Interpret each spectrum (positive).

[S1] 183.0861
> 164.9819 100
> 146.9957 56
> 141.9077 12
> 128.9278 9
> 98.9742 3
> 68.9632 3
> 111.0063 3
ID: Best ion formula, uncertain: C6H15O6+. A better scan would help confirm this. Much of the strong signal is not assigned to this ion. The spectrum may be mixed. Observed at 1698 s. CE 35.

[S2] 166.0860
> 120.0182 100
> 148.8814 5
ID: Best ion formula, uncertain: C9H12NO2+. Much of the strong signal is not assigned to this ion. Observed at 1716 s. CE 35.

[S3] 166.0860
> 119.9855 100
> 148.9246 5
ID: Best ion formula, uncertain: C9H12NO2+. A better scan would help confirm this. Much of the strong signal is not assigned to this ion. The spectrum may be mixed. Observed at 1717 s. CE 35.

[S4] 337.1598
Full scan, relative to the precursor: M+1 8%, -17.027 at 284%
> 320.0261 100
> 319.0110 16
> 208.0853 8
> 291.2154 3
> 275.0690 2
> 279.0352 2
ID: Best ion formula, uncertain: C13H25N2O8+. This ion alone may not settle the call. Much of the strong signal is not assigned to this ion. Observed at 1737 s. CE 35.

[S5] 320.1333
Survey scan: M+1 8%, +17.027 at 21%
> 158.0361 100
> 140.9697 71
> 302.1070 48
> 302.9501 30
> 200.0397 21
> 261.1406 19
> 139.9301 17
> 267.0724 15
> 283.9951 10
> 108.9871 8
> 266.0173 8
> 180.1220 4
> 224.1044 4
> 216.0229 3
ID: Best ion formula, uncertain: C13H22NO8+. A better scan would help confirm this. Much of the strong signal is not assigned to this ion. Observed at 1747 s. CE 35.

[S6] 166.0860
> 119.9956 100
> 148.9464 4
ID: Best ion formula, uncertain: C9H12NO2+. Much of the strong signal is not assigned to this ion. Observed at 1747 s. CE 35.

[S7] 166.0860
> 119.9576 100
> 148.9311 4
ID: Best ion formula, uncertain: C9H12NO2+. Much of the strong signal is not assigned to this ion. The spectrum may be mixed. Observed at 1749 s. CE 35.

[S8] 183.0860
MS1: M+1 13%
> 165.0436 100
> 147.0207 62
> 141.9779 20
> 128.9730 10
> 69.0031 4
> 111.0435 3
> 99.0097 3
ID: Composition C6H15O6+; not identified further. A better scan would help confirm this. Much of the strong signal is not assigned to this ion. Observed at 1762 s. CE 35.

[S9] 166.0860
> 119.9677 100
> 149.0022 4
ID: Composition C9H12NO2+; not identified further. A better scan would help confirm this. Much of the strong signal is not assigned to this ion. The spectrum may be mixed. Observed at 1780 s. CE 35.

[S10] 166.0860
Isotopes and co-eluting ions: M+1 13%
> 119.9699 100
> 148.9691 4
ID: Best ion formula, uncertain: C9H12NO2+. Much of the strong signal is not assigned to this ion. Observed at 1782 s. CE 35.

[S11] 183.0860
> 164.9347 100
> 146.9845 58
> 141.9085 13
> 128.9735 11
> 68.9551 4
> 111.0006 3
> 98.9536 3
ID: Best ion formula, uncertain: C6H15O6+. Much of the strong signal is not assigned to this ion. Observed at 1795 s. CE 35.

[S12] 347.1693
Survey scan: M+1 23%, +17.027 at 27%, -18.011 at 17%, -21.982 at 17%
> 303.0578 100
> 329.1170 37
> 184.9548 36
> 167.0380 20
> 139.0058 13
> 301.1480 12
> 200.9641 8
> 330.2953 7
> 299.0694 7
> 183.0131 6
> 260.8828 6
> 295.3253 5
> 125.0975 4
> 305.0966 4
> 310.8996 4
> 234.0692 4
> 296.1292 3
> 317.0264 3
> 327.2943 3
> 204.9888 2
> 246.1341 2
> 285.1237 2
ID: Best ion formula, uncertain: C16H27O8+. A better scan would help confirm this. Much of the strong signal is not assigned to this ion. Observed at 1814 s. CE 35.

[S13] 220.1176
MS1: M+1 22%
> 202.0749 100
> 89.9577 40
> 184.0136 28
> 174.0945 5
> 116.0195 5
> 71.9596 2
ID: Best ion formula, uncertain: C9H18NO5+. A better scan would help confirm this. Much of the strong signal is not assigned to this ion. Observed at 1843 s. CE 35.

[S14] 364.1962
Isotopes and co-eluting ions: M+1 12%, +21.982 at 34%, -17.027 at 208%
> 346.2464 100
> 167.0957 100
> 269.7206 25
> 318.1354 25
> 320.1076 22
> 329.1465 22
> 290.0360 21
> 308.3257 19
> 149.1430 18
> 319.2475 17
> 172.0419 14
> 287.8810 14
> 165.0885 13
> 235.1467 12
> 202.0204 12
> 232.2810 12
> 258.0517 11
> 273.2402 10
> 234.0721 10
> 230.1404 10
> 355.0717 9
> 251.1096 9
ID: Composition C16H30NO8+; not identified further. This ion alone may not settle the call. Much of the strong signal is not assigned to this ion. Observed at 1860 s. CE 35.

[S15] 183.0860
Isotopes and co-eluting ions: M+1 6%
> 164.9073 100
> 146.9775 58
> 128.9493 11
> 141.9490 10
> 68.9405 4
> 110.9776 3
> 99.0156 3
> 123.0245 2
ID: Best ion formula, uncertain: C6H15O6+. A better scan would help confirm this. Much of the strong signal is not assigned to this ion. Observed at 1864 s. CE 35.

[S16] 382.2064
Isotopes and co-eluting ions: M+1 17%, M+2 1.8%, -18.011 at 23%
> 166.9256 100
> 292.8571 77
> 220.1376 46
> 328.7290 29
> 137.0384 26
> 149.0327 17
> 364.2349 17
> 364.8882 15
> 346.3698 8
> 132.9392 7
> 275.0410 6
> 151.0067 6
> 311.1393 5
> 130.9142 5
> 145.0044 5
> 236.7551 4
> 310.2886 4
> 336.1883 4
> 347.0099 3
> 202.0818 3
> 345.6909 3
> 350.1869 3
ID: Composition C16H32NO9+; not identified further. A better scan would help confirm this. Much of the strong signal is not assigned to this ion. Observed at 1874 s. CE 35.

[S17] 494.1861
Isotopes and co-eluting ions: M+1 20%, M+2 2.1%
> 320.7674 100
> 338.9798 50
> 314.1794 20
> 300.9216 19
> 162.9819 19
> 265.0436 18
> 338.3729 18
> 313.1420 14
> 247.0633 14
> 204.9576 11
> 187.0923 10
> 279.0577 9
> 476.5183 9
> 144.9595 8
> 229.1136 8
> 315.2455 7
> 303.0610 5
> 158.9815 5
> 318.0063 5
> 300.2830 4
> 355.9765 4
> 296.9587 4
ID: Composition C20H32NO13+; not identified further. A better scan would help confirm this. Much of the strong signal is not assigned to this ion. Observed at 1874 s. CE 35.

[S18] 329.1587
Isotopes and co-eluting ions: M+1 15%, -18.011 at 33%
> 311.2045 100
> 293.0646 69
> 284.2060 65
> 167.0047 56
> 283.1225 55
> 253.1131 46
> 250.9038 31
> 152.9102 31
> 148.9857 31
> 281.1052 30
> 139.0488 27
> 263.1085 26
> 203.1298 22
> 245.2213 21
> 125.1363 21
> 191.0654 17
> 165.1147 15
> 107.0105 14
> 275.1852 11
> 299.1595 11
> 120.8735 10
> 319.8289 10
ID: Best ion formula, uncertain: C16H25O7+. May be an in-source fragment. Much of the strong signal is not assigned to this ion. Observed at 1878 s. CE 35.

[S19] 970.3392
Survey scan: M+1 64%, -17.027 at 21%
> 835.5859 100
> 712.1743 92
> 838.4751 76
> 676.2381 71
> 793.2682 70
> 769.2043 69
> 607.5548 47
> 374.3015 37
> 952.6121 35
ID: Best ion formula, uncertain: C40H60NO26+. This ion alone may not settle the call. Observed at 1890 s. CE 35.

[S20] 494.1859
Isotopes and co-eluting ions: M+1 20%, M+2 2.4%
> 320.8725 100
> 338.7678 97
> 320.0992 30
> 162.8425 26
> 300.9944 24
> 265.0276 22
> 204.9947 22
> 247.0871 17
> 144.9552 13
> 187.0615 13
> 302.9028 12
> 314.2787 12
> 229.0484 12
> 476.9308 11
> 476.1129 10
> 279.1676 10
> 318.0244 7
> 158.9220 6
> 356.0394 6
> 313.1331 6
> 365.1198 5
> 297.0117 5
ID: Composition C20H32NO13+; not identified further. A better scan would help confirm this. Much of the strong signal is not assigned to this ion. Observed at 1904 s. CE 35.

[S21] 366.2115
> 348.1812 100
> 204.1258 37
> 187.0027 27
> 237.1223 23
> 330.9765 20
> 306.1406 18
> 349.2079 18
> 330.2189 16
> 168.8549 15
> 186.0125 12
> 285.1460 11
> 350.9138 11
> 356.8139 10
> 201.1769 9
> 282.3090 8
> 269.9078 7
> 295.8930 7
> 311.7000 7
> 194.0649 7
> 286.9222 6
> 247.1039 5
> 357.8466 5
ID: Composition C16H32NO8+; not identified further. A better scan would help confirm this. Observed at 1911 s. CE 35.

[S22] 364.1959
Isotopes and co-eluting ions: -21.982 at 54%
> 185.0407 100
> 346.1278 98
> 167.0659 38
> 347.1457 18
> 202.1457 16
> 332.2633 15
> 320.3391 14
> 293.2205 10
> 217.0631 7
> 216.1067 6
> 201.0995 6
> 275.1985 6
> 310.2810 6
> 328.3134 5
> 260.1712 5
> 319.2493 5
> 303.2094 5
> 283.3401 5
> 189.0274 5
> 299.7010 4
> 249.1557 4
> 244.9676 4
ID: Best ion formula, uncertain: C16H30NO8+. A better scan would help confirm this. Much of the strong signal is not assigned to this ion. Observed at 1925 s. CE 35.

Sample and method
Listed for the study as a whole: Petroselinum crispum, blank sample
MS platform: LTQ-FT (Thermo Fisher Scientific)
This injection: tissue: shoot; cultivar: Paramount; treatment: greenhouse grown, 34S labeled; organism: Petroselinum crispum
Project: LC-MS analysis of parsley
